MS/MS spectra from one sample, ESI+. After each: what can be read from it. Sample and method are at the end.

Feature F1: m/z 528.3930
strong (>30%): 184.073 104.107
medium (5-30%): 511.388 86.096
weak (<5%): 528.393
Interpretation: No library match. Formula: undetermined. Fragments with one fitting formula: 104.107 C5H14NO+, 86.096 C5H12N+. Often a marker: 104.107 (choline); isomers are possible. Retention time: 199 s. Energy setting: 30.

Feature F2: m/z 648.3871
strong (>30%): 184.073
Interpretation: A weak lead: PC 24:3;O2, C32H58NO10P, [M+H]+. Estimated probability 0.57. Retention time: 199 s. Energy setting: 30.
Assigned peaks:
m/z 184.073 C5H15NO4P+

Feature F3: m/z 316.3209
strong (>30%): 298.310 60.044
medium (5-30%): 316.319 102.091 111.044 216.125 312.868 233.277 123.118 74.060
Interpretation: Likely formula C19H41NO2 ([M+H]+, ion C19H42NO2+). Estimated probability 0.77. The spectrum may be mixed. Retention time: 199 s. Energy setting: 30.
Assigned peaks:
m/z 316.319 C19H42NO2+ precursor
m/z 298.310 C19H40NO+
m/z 102.091 C5H12NO+
m/z 74.060 C3H8NO+
m/z 60.044 C2H6NO+

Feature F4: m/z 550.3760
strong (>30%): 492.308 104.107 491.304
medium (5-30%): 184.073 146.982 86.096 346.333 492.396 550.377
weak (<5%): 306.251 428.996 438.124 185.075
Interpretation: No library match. Formula: undetermined. Fragments with one fitting formula: 104.107 C5H14NO+, 86.096 C5H12N+. Often a marker: 104.107 (choline); isomers are possible. Retention time: 199 s. Energy setting: 30.

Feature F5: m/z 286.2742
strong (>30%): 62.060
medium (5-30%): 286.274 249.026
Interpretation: Tentatively Pentadecanoyl Ethanolamide, CCCCCCCCCCCCCCC(=O)NCCO or a related isomer (C17H35NO2, [M+H]+). A better scan would help confirm this. Estimated probability 0.57. Retention time: 200 s. Energy setting: 30.
Assigned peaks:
m/z 286.274 C17H36NO2+ precursor
m/z 62.060 C2H8NO+

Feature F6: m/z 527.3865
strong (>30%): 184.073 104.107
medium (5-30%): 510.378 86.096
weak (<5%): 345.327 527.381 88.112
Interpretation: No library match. Formula: undetermined. Fragments with one fitting formula: 104.107 C5H14NO+, 86.096 C5H12N+. Often a marker: 104.107 (choline); isomers are possible. Retention time: 200 s. Energy setting: 30.

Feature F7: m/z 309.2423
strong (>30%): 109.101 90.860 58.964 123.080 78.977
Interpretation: Best ion formula, uncertain: C19H33O3+. Some main peaks are unassigned, so the spectrum may be mixed. The spectrum may be mixed. Retention time: 200 s. Energy setting: 30.

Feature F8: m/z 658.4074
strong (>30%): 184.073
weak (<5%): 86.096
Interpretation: A weak lead: PS O-28:4, C34H60NO9P, [M+H]+. Estimated probability 0.57. Retention time: 201 s. Energy setting: 30.
Assigned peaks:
m/z 184.073 C5H15NO4P+

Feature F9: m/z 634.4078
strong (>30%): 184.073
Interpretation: A weak lead: PC 24:2;O, C32H60NO9P, [M+H]+. Estimated probability 0.85. Retention time: 201 s. Energy setting: 30.
Assigned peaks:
m/z 184.073 C5H15NO4P+

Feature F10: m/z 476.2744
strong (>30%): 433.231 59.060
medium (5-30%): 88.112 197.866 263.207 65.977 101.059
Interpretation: A weak lead: LPE 16:0, C21H44NO7P, [M+Na]+. Estimated probability 0.57. The spectrum may be mixed. Retention time: 201 s. Energy setting: 30.
Assigned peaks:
m/z 433.231 C19H39NaO7P+
m/z 101.059 C5H9O2+
m/z 88.112 C5H14N+

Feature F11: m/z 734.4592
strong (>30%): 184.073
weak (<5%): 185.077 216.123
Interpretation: Best ion formula, uncertain: C37H69NO11P+. Estimated probability 0.58. Retention time: 201 s. Energy setting: 30.
Assigned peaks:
m/z 184.073 C5H15NO4P+

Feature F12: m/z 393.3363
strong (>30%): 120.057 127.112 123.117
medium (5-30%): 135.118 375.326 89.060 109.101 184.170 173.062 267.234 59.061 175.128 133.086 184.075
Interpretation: Best ion formula, uncertain: C25H45O3+. Estimated probability 0.62. The spectrum may be mixed. Retention time: 201 s. Energy setting: 30.
Assigned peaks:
m/z 375.326 C25H43O2+
m/z 127.112 C8H15O+
m/z 123.117 C9H15+
m/z 120.057 C8H8O+•
m/z 109.101 C8H13+

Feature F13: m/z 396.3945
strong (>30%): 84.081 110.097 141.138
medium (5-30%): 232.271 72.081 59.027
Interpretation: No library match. Tentative formulas, best first: C24H50N3O+, score 0.49. Fragments with one fitting formula: 141.138 C8H17N2+, 110.097 C7H12N+, 84.081 C5H10N+, 72.081 C4H10N+. Often a marker: 84.081 (lysine or pipecolate immonium); isomers are possible. The spectrum may be mixed. Retention time: 201 s. Energy setting: 30.

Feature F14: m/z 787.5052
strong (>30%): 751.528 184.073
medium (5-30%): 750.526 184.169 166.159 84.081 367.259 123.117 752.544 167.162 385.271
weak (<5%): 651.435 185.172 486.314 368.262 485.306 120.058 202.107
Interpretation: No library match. Formula: undetermined. Neutral losses: HCl to 751.528. Fragments with one fitting formula: 166.159 C11H20N+, 123.117 C9H15+, 84.081 C5H10N+. Often a marker: 84.081 (lysine or pipecolate immonium); isomers are possible. Retention time: 201 s. Energy setting: 30.

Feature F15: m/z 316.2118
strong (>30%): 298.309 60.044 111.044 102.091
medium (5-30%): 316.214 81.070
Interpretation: Composition C16H30NO5+; not identified further. A better scan would help confirm this. Estimated probability 0.94. The spectrum may be mixed. Retention time: 201 s. Energy setting: 30.
Assigned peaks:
m/z 316.214 C16H30NO5+ precursor
m/z 111.044 C6H7O2+
m/z 102.091 C5H12NO+
m/z 81.070 C6H9+
m/z 60.044 C2H6NO+

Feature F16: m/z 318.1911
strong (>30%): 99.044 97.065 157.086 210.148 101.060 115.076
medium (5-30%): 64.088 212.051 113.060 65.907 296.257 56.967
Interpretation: Best ion formula, uncertain: C15H28NO6+. Estimated probability 0.73. Retention time: 202 s. Energy setting: 30.
Assigned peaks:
m/z 210.148 C12H20NO2+
m/z 157.086 C8H13O3+
m/z 113.060 C6H9O2+
m/z 101.060 C5H9O2+
m/z 99.044 C5H7O2+
m/z 97.065 C6H9O+

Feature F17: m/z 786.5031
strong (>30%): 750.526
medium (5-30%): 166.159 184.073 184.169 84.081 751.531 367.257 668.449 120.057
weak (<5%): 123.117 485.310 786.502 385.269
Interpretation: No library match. Formula: undetermined. Neutral losses: HCl to 750.526. Fragments with one fitting formula: 166.159 C11H20N+, 84.081 C5H10N+. Often a marker: 84.081 (lysine or pipecolate immonium); isomers are possible. Retention time: 202 s. Energy setting: 30.

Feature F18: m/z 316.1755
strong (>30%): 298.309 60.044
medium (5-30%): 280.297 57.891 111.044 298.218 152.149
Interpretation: Composition C15H26NO6+; not identified further. A better scan would help confirm this. Some main peaks are unassigned, so the spectrum may be mixed. The spectrum may be mixed. Retention time: 202 s. Energy setting: 30.

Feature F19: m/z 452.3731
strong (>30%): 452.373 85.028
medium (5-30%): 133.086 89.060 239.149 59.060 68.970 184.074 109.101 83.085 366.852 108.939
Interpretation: Best ion formula, uncertain: C27H50NO4+. The call may need more than this one scan. Estimated probability 0.78. The spectrum may be mixed. Retention time: 202 s. Energy setting: 30.
Assigned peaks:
m/z 452.373 C27H50NO4+ precursor
m/z 184.074 C9H12O4+•
m/z 109.101 C8H13+
m/z 85.028 C4H5O2+
m/z 83.085 C6H11+

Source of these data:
Organism or sample type: Caenorhabditis elegans
Acquired on: Thermo Orbitrap ID-X Tribrid
Study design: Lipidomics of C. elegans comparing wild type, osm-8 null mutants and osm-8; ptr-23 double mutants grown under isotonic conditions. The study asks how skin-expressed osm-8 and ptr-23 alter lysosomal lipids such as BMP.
Genotype: wild type
Time: day 1 adult
Medium: NGM plates with OP50, 51 mM NaCl
Method: positive mode lipidomics, C18
Material: whole worms (day 1 adults)
Title: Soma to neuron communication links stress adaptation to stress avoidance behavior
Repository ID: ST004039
